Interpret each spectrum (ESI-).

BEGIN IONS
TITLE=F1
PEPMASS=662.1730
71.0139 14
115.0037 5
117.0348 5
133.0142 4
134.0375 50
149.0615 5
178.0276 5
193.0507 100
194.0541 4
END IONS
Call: Tentative composition C30H32NO16-. (p = 0.61). Collision energy 27.5.
Annotated peaks: 193.0507: C10H9O4-; 149.0615: C9H9O2-; 134.0375: C8H6O2-•; 117.0348: C8H5O-; 115.0037: C4H3O4-; 71.0139: C3H3O2-

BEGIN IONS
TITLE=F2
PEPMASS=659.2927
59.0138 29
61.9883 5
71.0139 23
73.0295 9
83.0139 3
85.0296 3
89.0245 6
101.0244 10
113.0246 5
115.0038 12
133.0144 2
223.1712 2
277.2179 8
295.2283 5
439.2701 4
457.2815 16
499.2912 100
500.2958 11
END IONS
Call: Tentative composition C31H47O15-. (p = 0.59). Collision energy 27.5.
Annotated peaks: 499.2912: C26H43O9-; 457.2815: C24H41O8-; 439.2701: C24H39O7-; 295.2283: C18H31O3-; 277.2179: C18H29O2-; 115.0038: C4H3O4-; 113.0246: C5H5O3-; 101.0244: C4H5O3-; 89.0245: C3H5O3-; 73.0295: C3H5O2-; 71.0139: C3H3O2-; 59.0138: C2H3O2-

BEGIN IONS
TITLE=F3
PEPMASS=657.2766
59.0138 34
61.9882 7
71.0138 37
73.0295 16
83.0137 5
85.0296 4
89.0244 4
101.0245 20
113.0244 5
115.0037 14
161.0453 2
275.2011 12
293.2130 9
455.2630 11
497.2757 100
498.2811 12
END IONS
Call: Tentative composition C31H45O15-. (p = 0.79). Collision energy 27.5.
Annotated peaks: 497.2757: C26H41O9-; 293.2130: C18H29O3-; 115.0037: C4H3O4-; 113.0244: C5H5O3-; 101.0245: C4H5O3-; 89.0244: C3H5O3-; 85.0296: C4H5O2-; 83.0137: C4H3O2-; 73.0295: C3H5O2-; 71.0138: C3H3O2-; 59.0138: C2H3O2-

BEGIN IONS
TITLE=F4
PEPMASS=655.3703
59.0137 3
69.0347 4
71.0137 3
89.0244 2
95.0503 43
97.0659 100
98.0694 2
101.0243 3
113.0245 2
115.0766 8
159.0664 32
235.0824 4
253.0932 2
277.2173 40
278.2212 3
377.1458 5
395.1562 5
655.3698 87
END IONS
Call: Ranked ion formulas (unconfirmed): C34H55O12-, score 0.90. Assuming C34H55O12-: fragments: 395.1562 C16H27O11-, 377.1458 C16H25O10-, 277.2173 C18H29O2-, 159.0664 C7H11O4-, 115.0766 C6H11O2-, 97.0659 C6H9O-, 95.0503 C6H7O-. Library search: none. Collision energy 27.5.

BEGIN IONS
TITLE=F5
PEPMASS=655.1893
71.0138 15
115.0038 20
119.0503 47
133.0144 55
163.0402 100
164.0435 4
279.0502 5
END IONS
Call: By mass alone: 119.0503 C8H7O-, 115.0038 C4H3O4-, 71.0138 C3H3O2-. Formula: undetermined. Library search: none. Collision energy 27.5.

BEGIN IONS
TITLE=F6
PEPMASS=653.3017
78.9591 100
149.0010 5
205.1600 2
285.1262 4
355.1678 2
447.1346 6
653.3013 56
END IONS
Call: Tentative composition C33H51O9P2-. (p = 0.64). Collision energy 27.5.
Annotated peaks: 653.3013: C33H51O9P2- (precursor); 447.1346: C19H29O8P2-; 285.1262: C14H22O4P-; 149.0010: C4H6O4P-; 78.9591: O3P-

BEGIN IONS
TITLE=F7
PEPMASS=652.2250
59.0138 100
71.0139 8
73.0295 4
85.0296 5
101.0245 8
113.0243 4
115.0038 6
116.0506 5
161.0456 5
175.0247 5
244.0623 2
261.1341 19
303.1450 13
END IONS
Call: By mass alone: 115.0038 C4H3O4-, 101.0245 C4H5O3-, 71.0139 C3H3O2-, 59.0138 C2H3O2-. Formula: undetermined. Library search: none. Collision energy 27.5.

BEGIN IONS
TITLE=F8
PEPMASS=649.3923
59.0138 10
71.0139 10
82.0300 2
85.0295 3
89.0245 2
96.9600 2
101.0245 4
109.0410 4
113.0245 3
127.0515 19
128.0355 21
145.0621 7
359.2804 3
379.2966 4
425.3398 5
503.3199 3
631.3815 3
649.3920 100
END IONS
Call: By mass alone: 145.0621 C5H9N2O3-, 128.0355 C5H6NO3-, 127.0515 C5H7N2O2-, 113.0245 C5H5O3-, 109.0410 C5H5N2O-, 101.0245 C4H5O3-, 89.0245 C3H5O3-, 85.0295 C4H5O2-, 82.0300 C4H4NO-, 71.0139 C3H3O2-, 59.0138 C2H3O2-. Ranked ion formulas (unconfirmed): C32H53N6O8-, score 0.09. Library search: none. Collision energy 27.5.

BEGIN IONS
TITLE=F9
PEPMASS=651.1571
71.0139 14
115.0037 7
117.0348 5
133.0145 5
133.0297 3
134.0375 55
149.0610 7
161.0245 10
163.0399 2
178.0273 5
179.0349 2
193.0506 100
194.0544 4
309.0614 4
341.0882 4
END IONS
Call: Tentative composition C29H31O17-. (p = 0.81). Collision energy 27.5.
Annotated peaks: 193.0506: C10H9O4-; 161.0245: C9H5O3-; 149.0610: C9H9O2-; 134.0375: C8H6O2-•; 133.0145: C4H5O5-; 117.0348: C8H5O-; 115.0037: C4H3O4-; 71.0139: C3H3O2-

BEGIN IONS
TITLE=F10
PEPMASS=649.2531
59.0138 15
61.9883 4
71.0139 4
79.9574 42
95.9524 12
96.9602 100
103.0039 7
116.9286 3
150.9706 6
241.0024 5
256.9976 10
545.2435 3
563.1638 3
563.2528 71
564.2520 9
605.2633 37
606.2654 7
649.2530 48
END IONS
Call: Tentative composition C29H45O14S-. (p = 0.57). Collision energy 27.5.
Annotated peaks: 649.2530: C29H45O14S- (precursor); 563.2528: C29H39O11-; 256.9976: C6H9O9S-; 241.0024: C6H9O8S-; 150.9706: C3H3O5S-; 103.0039: C3H3O4-; 96.9602: HO4S-; 59.0138: C2H3O2-

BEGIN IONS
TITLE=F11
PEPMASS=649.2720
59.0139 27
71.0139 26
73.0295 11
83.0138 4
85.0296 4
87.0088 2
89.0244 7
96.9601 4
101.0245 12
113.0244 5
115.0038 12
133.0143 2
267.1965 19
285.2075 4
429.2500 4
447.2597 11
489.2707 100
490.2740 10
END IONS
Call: By mass alone: 115.0038 C4H3O4-, 101.0245 C4H5O3-, 89.0244 C3H5O3-, 73.0295 C3H5O2-, 71.0139 C3H3O2-, 59.0139 C2H3O2-. Ranked ion formulas (unconfirmed): C30H49O11S2-, score 0.30. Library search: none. Collision energy 27.5.

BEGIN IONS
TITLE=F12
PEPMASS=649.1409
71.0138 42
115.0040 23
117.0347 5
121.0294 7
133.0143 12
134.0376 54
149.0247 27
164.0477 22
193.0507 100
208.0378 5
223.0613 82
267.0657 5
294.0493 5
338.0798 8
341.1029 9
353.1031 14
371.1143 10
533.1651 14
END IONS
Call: Tentative composition C29H29O17-. (p = 0.68). Collision energy 27.5.
Annotated peaks: 371.1143: C20H19O7-; 353.1031: C20H17O6-; 341.1029: C19H17O6-; 223.0613: C11H11O5-; 193.0507: C10H9O4-; 164.0477: C9H8O3-•; 149.0247: C8H5O3-; 134.0376: C8H6O2-•; 133.0143: C4H5O5-; 121.0294: C7H5O2-; 117.0347: C8H5O-; 115.0040: C4H3O4-; 71.0138: C3H3O2-

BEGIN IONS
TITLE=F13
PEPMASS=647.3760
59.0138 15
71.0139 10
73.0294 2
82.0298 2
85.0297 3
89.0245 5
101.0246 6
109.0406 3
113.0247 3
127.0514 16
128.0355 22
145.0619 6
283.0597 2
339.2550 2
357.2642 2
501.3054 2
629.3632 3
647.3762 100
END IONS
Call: By mass alone: 145.0619 C5H9N2O3-, 128.0355 C5H6NO3-, 127.0514 C5H7N2O2-, 113.0247 C5H5O3-, 109.0406 C5H5N2O-, 101.0246 C4H5O3-, 89.0245 C3H5O3-, 85.0297 C4H5O2-, 82.0298 C4H4NO-, 73.0294 C3H5O2-, 71.0139 C3H3O2-, 59.0138 C2H3O2-. Often a marker: 113.0247 (hexuronic acid or hexose fragment), 89.0245 (lactate); isomers are possible. Formula: undetermined. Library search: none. Collision energy 27.5.

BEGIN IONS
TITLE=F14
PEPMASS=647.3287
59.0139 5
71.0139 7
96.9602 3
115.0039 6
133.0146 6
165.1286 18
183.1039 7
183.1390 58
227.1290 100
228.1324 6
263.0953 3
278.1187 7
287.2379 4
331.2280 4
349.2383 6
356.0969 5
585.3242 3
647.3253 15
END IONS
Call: By mass alone: 165.1286 C11H17O-, 115.0039 C4H3O4-, 71.0139 C3H3O2-. Formula: undetermined. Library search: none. Collision energy 27.5.

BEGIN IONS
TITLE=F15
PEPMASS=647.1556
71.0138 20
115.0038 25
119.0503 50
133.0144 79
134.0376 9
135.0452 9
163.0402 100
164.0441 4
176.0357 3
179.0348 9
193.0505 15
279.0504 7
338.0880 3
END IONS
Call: By mass alone: 115.0038 C4H3O4-, 71.0138 C3H3O2-. Formula: undetermined. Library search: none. Collision energy 27.5.

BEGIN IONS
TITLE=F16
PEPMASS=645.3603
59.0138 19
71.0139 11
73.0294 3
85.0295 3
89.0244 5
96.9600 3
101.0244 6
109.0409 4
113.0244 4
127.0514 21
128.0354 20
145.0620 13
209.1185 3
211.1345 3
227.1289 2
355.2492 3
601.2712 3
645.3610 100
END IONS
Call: By mass alone: 145.0620 C5H9N2O3-, 128.0354 C5H6NO3-, 127.0514 C5H7N2O2-, 113.0244 C5H5O3-, 109.0409 C5H5N2O-, 101.0244 C4H5O3-, 89.0244 C3H5O3-, 85.0295 C4H5O2-, 73.0294 C3H5O2-, 71.0139 C3H3O2-, 59.0138 C2H3O2-. Often a marker: 113.0244 (hexuronic acid or hexose fragment), 89.0244 (lactate); isomers are possible. Formula: undetermined. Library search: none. Collision energy 27.5.

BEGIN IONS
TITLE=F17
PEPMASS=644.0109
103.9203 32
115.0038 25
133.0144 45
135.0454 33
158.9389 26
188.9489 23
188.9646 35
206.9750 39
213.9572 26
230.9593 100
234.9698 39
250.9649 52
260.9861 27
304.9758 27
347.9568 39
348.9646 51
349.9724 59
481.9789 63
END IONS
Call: Reads as inorganic or metal-containing ion. (p = 0.65). Collision energy 27.5.

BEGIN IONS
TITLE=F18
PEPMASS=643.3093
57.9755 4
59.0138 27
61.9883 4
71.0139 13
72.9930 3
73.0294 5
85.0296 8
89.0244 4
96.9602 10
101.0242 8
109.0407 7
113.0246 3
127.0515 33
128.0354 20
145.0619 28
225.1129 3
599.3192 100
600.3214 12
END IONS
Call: By mass alone: 145.0619 C5H9N2O3-, 128.0354 C5H6NO3-, 127.0515 C5H7N2O2-, 109.0407 C5H5N2O-, 101.0242 C4H5O3-, 85.0296 C4H5O2-, 71.0139 C3H3O2-, 59.0138 C2H3O2-. Ranked ion formulas (unconfirmed): C30H47N2O13-, score 0.16. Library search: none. Collision energy 27.5.

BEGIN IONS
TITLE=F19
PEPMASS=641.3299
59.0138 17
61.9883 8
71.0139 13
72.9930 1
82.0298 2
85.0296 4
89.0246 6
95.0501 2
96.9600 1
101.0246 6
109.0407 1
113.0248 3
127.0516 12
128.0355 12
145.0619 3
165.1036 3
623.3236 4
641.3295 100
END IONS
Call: By mass alone: 165.1036 C9H13N2O-, 145.0619 C5H9N2O3-, 128.0355 C5H6NO3-, 127.0516 C5H7N2O2-, 113.0248 C5H5O3-, 109.0407 C5H5N2O-, 101.0246 C4H5O3-, 95.0501 C6H7O-, 89.0246 C3H5O3-, 85.0296 C4H5O2-, 82.0298 C4H4NO-, 72.9930 C2HO3-, 71.0139 C3H3O2-, 59.0138 C2H3O2-. Often a marker: 113.0248 (hexuronic acid or hexose fragment), 89.0246 (lactate); isomers are possible. Ranked ion formulas (unconfirmed): C31H49N2O12-, score 0.36. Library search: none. Collision energy 27.5.

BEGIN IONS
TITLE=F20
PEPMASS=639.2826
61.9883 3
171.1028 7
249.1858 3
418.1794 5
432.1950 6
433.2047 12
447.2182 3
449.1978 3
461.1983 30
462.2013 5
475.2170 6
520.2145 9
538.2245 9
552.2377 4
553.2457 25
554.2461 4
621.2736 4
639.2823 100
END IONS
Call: Tentative composition C36H39N4O7-. (p = 0.51). Collision energy 27.5.
Annotated peaks: 639.2823: C36H39N4O7- (precursor); 621.2736: C36H37N4O6-; 553.2457: C32H33N4O5-; 552.2377: C32H32N4O5-•; 538.2245: C33H32NO6-; 520.2145: C33H30NO5-; 475.2170: C32H29NO3-•; 449.1978: C27H29O6-; 447.2182: C28H31O5-; 433.2047: C28H25N4O-; 249.1858: C16H25O2-; 171.1028: C9H15O3-

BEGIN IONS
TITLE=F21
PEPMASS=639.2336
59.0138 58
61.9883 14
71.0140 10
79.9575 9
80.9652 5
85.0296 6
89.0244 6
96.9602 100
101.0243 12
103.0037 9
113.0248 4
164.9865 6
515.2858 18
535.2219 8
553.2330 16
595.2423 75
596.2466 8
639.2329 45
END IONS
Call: By mass alone: 103.0037 C3H3O4-, 101.0243 C4H5O3-, 89.0244 C3H5O3-, 85.0296 C4H5O2-, 71.0140 C3H3O2-, 59.0138 C2H3O2-. Formula: undetermined. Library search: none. Collision energy 27.5.

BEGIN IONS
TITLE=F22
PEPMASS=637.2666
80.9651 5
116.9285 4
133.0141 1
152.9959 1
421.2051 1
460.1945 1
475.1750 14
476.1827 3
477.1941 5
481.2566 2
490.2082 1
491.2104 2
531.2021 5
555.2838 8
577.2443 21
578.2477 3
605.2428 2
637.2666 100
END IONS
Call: Losses from the precursor: CH4O to 605.2428, C6H10O4 to 491.2104. Formula: undetermined. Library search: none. Collision energy 27.5.

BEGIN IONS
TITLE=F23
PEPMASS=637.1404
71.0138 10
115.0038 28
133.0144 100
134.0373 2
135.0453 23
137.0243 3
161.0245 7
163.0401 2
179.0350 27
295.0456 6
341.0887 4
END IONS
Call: Tentative composition C28H29O17-. (p = 0.81). Collision energy 27.5.
Annotated peaks: 179.0350: C9H7O4-; 161.0245: C9H5O3-; 135.0453: C8H7O2-; 133.0144: C4H5O5-; 115.0038: C4H3O4-; 71.0138: C3H3O2-

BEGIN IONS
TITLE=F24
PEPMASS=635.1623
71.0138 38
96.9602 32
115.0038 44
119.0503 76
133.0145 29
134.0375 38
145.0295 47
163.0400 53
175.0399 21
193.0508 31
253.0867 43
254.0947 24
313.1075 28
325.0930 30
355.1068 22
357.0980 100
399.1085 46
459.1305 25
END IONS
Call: C29H31O16-; most likely C29H32O16 as [M-H]-. No structure assigned. (p = 0.85). Collision energy 27.5.
Annotated peaks: 459.1305: C23H23O10-; 399.1085: C21H19O8-; 357.0980: C19H17O7-; 325.0930: C15H17O8-; 254.0947: C16H14O3-•; 253.0867: C16H13O3-; 193.0508: C10H9O4-; 175.0399: C10H7O3-; 163.0400: C9H7O3-; 145.0295: C9H5O2-; 134.0375: C8H6O2-•; 133.0145: C4H5O5-; 119.0503: C8H7O-; 115.0038: C4H3O4-; 71.0138: C3H3O2-

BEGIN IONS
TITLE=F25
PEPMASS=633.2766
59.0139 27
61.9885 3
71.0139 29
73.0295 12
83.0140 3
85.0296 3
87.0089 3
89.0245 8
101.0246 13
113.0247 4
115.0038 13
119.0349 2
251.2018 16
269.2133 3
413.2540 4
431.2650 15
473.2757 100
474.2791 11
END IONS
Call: Tentative composition C29H45O15-. (p = 0.61). Collision energy 27.5.
Annotated peaks: 473.2757: C24H41O9-; 431.2650: C22H39O8-; 251.2018: C16H27O2-; 115.0038: C4H3O4-; 113.0247: C5H5O3-; 101.0246: C4H5O3-; 89.0245: C3H5O3-; 73.0295: C3H5O2-; 71.0139: C3H3O2-; 59.0139: C2H3O2-

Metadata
Source given for the study: Raphanus sativus
MS platform: Q Exactive
Project: Reference metabolome of Raphanus sativus, several tissues, redundant spectra removed
